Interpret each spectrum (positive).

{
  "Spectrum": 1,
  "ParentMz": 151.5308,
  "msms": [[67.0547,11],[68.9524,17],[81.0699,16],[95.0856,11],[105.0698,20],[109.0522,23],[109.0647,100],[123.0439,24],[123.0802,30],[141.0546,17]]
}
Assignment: Unassigned. RT = 102 s

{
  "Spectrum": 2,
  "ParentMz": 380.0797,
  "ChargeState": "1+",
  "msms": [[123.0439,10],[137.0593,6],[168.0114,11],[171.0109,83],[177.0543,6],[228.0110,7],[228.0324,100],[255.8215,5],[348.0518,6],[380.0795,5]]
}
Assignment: Tentative formulas, best first: C17H18NO7S+, score 0.66. If right, neutral C17H17NO7S, [M+H]+. Assuming C17H18NO7S+: fragment formulas: 228.0324 C9H10NO4S+, 177.0543 C10H9O3+, 171.0109 C7H7O3S+, 168.0114 C7H6NO2S+, 137.0593 C8H9O2+, 123.0439 C7H7O2+. RT = 148 s

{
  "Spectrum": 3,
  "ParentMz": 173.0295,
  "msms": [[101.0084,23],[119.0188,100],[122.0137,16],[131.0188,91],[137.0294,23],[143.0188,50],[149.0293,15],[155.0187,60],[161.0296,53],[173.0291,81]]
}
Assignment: Losses from the precursor: H2O to 155.0187, CH2O to 143.0188, C2H2O to 131.0188. RT = 17 s

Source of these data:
Mass spectrometer: Q Exactive
Method: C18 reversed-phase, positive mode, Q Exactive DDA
Run type: blank
Data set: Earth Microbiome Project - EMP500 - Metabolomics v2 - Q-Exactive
